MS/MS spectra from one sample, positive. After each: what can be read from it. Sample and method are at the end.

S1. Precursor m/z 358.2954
Big peaks, 25-100%: 58.0656 [C3H8N+], 71.0858 [C5H11+], 95.0855 [C7H11+], 97.1014 [C7H13+], 99.0806 [C6H11O+], 109.1014 [C8H13+], 125.0964 [C8H13O+], 135.1172 [C10H15+], 137.0965 [C9H13O+], 153.0912 [C9H13O2+], 155.1070 [C9H15O2+], 163.0755 [C10H11O2+], 171.1016 [C9H15O3+], 179.0704, 189.1125 [C9H17O4+], 227.1279, 325.2008, 343.2115.
Assignment: Tentative composition C20H40NO4+. A better scan would help confirm this. Estimated probability 0.78. RT 291 s.

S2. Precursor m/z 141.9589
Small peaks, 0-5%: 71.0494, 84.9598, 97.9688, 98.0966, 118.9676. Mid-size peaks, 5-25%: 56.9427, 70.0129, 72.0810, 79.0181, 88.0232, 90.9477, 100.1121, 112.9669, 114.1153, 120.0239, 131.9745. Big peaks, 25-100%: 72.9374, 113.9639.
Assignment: Reads as inorganic or metal-containing ion. Estimated probability 0.80. RT 292 s.

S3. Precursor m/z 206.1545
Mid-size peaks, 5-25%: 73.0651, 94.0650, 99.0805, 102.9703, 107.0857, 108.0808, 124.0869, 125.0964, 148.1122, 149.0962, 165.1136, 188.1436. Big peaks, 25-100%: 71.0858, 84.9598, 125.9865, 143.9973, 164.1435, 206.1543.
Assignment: Tentative composition C13H20NO+. RT 297 s.

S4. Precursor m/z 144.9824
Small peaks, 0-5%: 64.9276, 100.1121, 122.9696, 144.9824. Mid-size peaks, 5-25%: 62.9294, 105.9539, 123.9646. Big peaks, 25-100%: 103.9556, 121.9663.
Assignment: Reads as inorganic or metal-containing ion. Estimated probability 0.80. RT 301 s.

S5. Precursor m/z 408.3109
Mid-size peaks, 5-25%: 81.0701 [C6H9+], 89.0598, 95.0855 [C7H11+], 107.0856 [C8H11+], 109.1014 [C8H13+], 147.1171 [C11H15+], 159.1170 [C12H15+], 195.1232, 197.1904 [C13H25O+], 213.1643 [C16H21+], 319.2423 [C24H31+ loss of H11NO4], 338.2558, 374.2772, 408.3109 [C24H42NO4+ precursor]. Big peaks, 25-100%: 337.2527 [C24H33O+ loss of H9NO3], 355.2634 [C24H35O2+ loss of 2 H2O + NH3], 356.2668, 373.2740 [C24H37O3+ loss of H2O + NH3].
Assignment: Tentatively 7alpha-hydroxy-3-oxo-5beta-cholan-24-oate, CC(CCC(=O)O)C1CCC2C3C(O)CC4CC(=O)CCC4(C)C3CCC12C or a related isomer (C24H38O4, [M+NH4]+). Likely class: Steroids and steroid derivatives. Estimated probability 0.65. RT 301 s.
Chance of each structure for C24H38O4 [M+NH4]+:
  0.39 7alpha-hydroxy-3-oxo-5beta-cholan-24-oate, CC(CCC(=O)O)C1CCC2C3C(O)CC4CC(=O)CCC4(C)C3CCC12C
  0.24 12alpha-hydroxy-3-oxo-5beta-cholan-24-oate, CC(CCC(=O)O)C1CCC2C3CCC4CC(=O)CCC4(C)C3CC(O)C12C
  0.06 3beta-Hydroxy-11-oxo-5beta-cholan-24-oic Acid, CC(CCC(=O)O)C1CCC2C3CCC4CC(O)CCC4(C)C3C(=O)CC12C
  0.05 CC(CCC(=O)O)C1CCC2C3CC(=O)C4CC(O)CCC4(C)C3CCC12C
  0.26 none of these

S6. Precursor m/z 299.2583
Mid-size peaks, 5-25%: 55.0547 [C4H7+], 67.0546 [C5H7+], 93.0699 [C7H9+], 107.0857 [C8H11+], 109.1014 [C8H13+], 111.1169 [C8H15+], 123.1171 [C9H15+], 283.1749. Big peaks, 25-100%: 57.0704 [C4H9+], 69.0702 [C5H9+], 71.0859 [C5H11+], 81.0700 [C6H9+], 83.0857 [C6H11+], 89.0598, 95.0856 [C7H11+], 97.1012 [C7H13+], 133.0863, 282.2793.
Assignment: Composition C18H35O3+; not identified further. Estimated probability 1.00. RT 302 s.

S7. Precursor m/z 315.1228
Mid-size peaks, 5-25%: 105.0336 [C7H5O+ benzoyl], 150.0632. Big peaks, 25-100%: 149.0599 [C9H9O2+ from *CCOC(=O)c1ccccc1].
Assignment: Likely Diethylene glycol dibenzoate, O=C(OCCOCCOC(=O)c1ccccc1)c1ccccc1 (C18H18O5, [M+H]+). Estimated probability 0.84. RT 303 s.
Chance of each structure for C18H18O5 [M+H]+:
  0.84 Diethylene glycol dibenzoate, O=C(OCCOCCOC(=O)c1ccccc1)c1ccccc1
  0.16 none of these

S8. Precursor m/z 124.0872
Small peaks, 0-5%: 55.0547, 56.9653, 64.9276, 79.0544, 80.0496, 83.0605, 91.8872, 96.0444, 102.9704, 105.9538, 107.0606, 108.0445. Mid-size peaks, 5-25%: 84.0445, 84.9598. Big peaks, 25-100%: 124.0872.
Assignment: Tentative composition C6H10N3+. This spectrum alone may not be enough to confirm it. RT 307 s.

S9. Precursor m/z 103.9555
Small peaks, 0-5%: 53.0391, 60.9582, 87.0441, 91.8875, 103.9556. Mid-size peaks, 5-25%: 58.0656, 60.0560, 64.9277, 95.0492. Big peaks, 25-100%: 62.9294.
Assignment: Formula: undetermined. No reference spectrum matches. RT 313 s.

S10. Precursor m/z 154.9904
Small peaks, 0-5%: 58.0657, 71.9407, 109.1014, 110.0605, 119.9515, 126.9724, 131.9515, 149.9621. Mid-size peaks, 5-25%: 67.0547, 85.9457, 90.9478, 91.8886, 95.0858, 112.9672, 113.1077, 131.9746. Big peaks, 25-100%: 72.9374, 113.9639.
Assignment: Reads as inorganic or metal-containing ion. Estimated probability 0.80. RT 316 s.

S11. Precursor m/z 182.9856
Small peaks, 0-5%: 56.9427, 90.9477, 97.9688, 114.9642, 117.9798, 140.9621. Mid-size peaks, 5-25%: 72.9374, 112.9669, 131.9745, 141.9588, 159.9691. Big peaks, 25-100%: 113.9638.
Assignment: Reads as inorganic or metal-containing ion. Estimated probability 0.80. RT 318 s.

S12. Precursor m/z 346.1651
Small peaks, 0-5%: 64.9778, 90.9766, 120.0527, 289.1182. Mid-size peaks, 5-25%: 105.0336 [C7H5O+], 150.0633, 164.0788. Big peaks, 25-100%: 119.0494 [C8H7O+], 149.0599 [C9H9O2+], 163.0754 [C10H11O2+].
Assignment: Tentatively 2-(2-benzoyloxyethoxy)ethyl 4-methylbenzoate, Cc1ccc(C(=O)OCCOCCOC(=O)c2ccccc2)cc1 or a related isomer (C19H20O5, [M+NH4]+). Likely class: Benzene and substituted derivatives. Estimated probability 0.51. RT 319 s.
Chance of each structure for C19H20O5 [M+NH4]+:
  0.39 2-(2-benzoyloxyethoxy)ethyl 4-methylbenzoate, Cc1ccc(C(=O)OCCOCCOC(=O)c2ccccc2)cc1
  0.04 Cc1cccc(C(=O)OCCOCCOC(=O)c2ccccc2)c1 (in silico)
  0.57 none of these

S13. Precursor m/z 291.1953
Small peaks, 0-5%: 55.0548 [C4H7+], 69.0703 [C5H9+], 95.0856 [C7H11+], 141.0912 [C8H13O2+], 151.1115 [C10H15O+], 165.0915 [C10H13O2+], 179.1432. Mid-size peaks, 5-25%: 71.0858 [C5H11+], 81.0701 [C6H9+], 91.8891, 99.0806 [C6H11O+], 123.0806 [C8H11O+], 125.0963 [C8H13O+], 149.0961 [C10H13O+], 177.1275 [C12H17O+], 194.1260, 291.1928 [C18H27O3+ precursor]. Big peaks, 25-100%: 193.1229 [C12H17O2+ loss of C6H10O].
Assignment: Composition C18H27O3+; not identified further. A better scan would help confirm this. Estimated probability 0.96. RT 320 s.

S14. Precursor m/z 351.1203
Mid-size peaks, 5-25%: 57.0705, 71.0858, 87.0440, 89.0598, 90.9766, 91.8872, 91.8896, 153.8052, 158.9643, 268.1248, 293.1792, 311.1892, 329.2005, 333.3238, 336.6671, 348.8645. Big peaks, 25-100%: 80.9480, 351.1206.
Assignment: Composition C19H20NaO5+; not identified further. This ion alone may not settle the call. RT 320 s.

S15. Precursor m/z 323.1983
Small peaks, 0-5%: 71.0859, 81.0700, 95.0856, 109.0051, 138.0036, 193.0631 [C7H14O4P+], 323.1990 [C15H32O5P+ precursor]. Mid-size peaks, 5-25%: 155.0106 [C3H8O5P+], 211.0733 [C7H16O5P+], 267.1359 [C11H24O5P+ loss of C4H8]. Big peaks, 25-100%: 137.0002 [C3H6O4P+].
Assignment: Likely butyl 3-dibutoxyphosphorylpropanoate, CCCCOC(=O)CCP(=O)(OCCCC)OCCCC (C15H31O5P, [M+H]+). Likely class: Organic phosphonic acids and derivatives. Estimated probability 0.72. RT 321 s.
Chance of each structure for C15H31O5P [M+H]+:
  0.72 butyl 3-dibutoxyphosphorylpropanoate, CCCCOC(=O)CCP(=O)(OCCCC)OCCCC
  0.28 none of these

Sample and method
Source: Homo sapiens
Acquired on: Q Exactive
Study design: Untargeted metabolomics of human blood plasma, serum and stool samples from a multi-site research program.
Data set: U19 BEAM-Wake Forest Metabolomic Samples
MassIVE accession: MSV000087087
